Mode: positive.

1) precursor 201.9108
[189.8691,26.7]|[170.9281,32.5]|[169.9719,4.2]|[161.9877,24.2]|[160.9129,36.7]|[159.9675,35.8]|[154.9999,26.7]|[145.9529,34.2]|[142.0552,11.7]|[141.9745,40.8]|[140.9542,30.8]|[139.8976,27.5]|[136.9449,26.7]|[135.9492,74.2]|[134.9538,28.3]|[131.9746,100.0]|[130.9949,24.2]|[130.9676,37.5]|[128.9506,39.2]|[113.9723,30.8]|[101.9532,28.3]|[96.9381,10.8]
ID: Reads as inorganic or metal-containing ion. Estimated probability 0.65. Retention time: 584 s.

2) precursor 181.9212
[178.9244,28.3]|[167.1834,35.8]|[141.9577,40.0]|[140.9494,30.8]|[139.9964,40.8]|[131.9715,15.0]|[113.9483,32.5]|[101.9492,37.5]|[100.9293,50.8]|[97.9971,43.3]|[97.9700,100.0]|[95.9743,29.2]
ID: Reads as inorganic or metal-containing ion. Estimated probability 0.65. Retention time: 588 s.

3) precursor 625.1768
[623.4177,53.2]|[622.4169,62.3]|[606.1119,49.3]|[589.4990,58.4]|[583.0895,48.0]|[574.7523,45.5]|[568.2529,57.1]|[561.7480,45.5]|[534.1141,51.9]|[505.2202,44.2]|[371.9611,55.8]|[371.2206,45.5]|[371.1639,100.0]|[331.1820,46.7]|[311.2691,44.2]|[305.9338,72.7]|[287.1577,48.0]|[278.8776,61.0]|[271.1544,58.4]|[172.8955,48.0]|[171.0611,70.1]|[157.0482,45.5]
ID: Ion formula probably C28H33O16+. Retention time: 358 s.

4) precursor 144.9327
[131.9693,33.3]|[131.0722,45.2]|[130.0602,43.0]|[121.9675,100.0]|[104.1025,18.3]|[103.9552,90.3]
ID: Reads as inorganic or metal-containing ion. This scan alone may not settle the call. Estimated probability 0.52. Retention time: 450 s.

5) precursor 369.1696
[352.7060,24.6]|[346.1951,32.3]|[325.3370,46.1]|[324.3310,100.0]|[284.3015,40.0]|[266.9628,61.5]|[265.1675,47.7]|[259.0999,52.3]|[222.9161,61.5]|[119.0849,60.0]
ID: Ion formula probably C22H25O5+. Much of the strong signal is not assigned to this ion. Retention time: 431 s.

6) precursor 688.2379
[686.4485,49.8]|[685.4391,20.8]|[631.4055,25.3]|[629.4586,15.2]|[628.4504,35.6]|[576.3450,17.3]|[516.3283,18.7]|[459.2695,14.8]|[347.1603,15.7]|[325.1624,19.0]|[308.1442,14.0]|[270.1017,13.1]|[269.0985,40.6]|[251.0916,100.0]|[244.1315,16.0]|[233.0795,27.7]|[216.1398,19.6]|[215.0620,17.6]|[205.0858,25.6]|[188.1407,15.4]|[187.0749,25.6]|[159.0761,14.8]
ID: Ion formula probably C30H42NO17+. Estimated probability 0.81. Retention time: 511 s.
Assigned peaks: 187.0749 C12H11O2+ | 205.0858 C12H13O3+ | 216.1398 C14H18NO+ | 233.0795 C13H13O4+ | 244.1315 C15H18NO2+ | 251.0916 C13H15O5+ | 269.0985 C20H13O+ | 308.1442 C23H18N+ | 325.1624 C17H25O6+ | 459.2695 C27H39O6+

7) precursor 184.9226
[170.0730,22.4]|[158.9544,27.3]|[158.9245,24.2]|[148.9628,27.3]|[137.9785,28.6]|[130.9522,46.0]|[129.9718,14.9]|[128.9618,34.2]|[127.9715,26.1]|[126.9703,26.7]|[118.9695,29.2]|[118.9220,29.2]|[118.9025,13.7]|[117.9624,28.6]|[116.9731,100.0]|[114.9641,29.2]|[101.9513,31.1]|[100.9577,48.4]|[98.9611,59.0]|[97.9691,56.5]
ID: Reads as inorganic or metal-containing ion. Estimated probability 0.65. Retention time: 566 s.

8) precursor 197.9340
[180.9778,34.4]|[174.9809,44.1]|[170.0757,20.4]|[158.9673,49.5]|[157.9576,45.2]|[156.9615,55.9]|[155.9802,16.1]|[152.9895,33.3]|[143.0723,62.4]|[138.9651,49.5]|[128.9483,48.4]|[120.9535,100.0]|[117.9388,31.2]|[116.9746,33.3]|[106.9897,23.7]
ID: Reads as inorganic or metal-containing ion. Estimated probability 0.65. Retention time: 599 s.

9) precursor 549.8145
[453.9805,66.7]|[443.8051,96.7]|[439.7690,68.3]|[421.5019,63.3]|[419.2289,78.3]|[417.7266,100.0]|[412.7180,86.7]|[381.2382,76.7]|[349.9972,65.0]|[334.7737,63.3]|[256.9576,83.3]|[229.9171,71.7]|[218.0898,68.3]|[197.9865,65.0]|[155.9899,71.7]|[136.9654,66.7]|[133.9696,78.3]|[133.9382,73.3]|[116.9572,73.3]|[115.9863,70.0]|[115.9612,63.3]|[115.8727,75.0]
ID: Reads as inorganic or metal-containing ion. Estimated probability 0.65. Retention time: 577 s.

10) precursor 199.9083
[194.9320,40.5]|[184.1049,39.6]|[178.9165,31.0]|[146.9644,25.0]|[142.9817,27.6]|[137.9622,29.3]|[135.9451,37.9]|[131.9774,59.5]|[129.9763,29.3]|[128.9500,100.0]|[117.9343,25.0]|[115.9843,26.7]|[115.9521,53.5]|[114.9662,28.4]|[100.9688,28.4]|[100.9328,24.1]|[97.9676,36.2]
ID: Reads as inorganic or metal-containing ion. Estimated probability 0.65. Retention time: 574 s.

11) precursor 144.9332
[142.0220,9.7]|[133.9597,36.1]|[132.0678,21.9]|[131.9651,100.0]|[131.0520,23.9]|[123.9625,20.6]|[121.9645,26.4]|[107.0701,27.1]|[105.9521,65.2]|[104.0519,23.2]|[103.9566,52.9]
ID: Reads as inorganic or metal-containing ion. Estimated probability 0.80. Retention time: 542 s.

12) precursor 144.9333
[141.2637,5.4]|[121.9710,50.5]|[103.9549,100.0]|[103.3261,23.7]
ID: Reads as inorganic or metal-containing ion. This scan alone may not settle the call. Estimated probability 0.67. Retention time: 469 s.

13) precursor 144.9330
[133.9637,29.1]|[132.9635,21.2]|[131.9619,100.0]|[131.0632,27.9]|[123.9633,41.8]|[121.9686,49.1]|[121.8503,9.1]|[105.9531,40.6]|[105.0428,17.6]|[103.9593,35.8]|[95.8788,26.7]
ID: Reads as inorganic or metal-containing ion. Estimated probability 0.80. Retention time: 507 s.

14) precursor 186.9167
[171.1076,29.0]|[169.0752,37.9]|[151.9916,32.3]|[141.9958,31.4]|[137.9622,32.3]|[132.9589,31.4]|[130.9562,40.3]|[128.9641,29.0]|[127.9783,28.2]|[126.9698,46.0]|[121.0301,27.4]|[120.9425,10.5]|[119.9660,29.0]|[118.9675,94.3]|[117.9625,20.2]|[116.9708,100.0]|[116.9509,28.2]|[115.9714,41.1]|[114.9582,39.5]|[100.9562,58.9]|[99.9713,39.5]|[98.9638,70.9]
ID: Reads as inorganic or metal-containing ion. Estimated probability 0.65. Retention time: 565 s.

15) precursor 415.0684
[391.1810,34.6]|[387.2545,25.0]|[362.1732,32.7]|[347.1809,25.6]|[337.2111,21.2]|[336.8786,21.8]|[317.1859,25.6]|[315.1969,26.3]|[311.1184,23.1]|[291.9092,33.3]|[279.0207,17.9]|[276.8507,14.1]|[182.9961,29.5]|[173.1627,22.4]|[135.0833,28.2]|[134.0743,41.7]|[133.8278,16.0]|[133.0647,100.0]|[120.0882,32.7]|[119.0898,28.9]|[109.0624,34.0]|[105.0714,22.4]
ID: Ion formula probably C23H21Cl2OS+. This scan alone may not settle the call. Much of the strong signal is not assigned to this ion. Retention time: 345 s.

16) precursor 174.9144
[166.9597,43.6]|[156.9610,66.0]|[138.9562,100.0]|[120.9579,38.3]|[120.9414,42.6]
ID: Reads as inorganic or metal-containing ion. Estimated probability 0.65. Retention time: 139 s.

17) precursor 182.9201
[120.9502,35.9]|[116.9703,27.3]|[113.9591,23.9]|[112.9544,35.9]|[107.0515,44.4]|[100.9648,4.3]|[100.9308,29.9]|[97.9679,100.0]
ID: Reads as inorganic or metal-containing ion. Estimated probability 0.65. Retention time: 593 s.

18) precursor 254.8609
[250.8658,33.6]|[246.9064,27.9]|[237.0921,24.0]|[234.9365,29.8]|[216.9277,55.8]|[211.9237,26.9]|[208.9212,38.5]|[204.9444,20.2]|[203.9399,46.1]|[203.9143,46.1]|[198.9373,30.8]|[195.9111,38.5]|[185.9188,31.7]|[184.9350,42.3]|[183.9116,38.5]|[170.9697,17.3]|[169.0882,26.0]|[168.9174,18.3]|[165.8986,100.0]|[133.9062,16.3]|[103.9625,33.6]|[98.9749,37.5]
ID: Reads as inorganic or metal-containing ion. Estimated probability 0.65. Retention time: 593 s.

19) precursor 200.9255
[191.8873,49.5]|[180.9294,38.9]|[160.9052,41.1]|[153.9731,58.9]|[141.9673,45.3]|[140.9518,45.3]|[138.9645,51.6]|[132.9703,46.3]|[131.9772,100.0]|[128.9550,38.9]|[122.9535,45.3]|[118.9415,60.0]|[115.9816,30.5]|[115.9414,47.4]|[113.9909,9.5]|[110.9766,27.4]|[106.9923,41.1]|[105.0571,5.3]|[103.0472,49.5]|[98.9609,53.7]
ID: Reads as inorganic or metal-containing ion. Estimated probability 0.65. Retention time: 585 s.

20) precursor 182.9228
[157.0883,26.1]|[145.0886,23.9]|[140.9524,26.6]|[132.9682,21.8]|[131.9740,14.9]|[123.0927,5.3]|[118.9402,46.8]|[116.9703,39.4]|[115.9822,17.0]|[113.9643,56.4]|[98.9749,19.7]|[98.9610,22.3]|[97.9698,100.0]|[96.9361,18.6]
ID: Reads as inorganic or metal-containing ion. Estimated probability 0.65. Retention time: 583 s.

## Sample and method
Mass spectrometer: maXis
Study design: A library of natural product phytochemical standards was analysed by LC-MS/MS to build spectral library entries. Each well holds a pooled mixture of compounds from one library plate row, with no biological comparison.
Method: Bruker maXis qTOF, C18, positive ESI, data-dependent MS/MS
Extract: methanol
Material: RIBALININE
Run type: standard
Dataset: Pretwick Phytochemical Library (NIH)
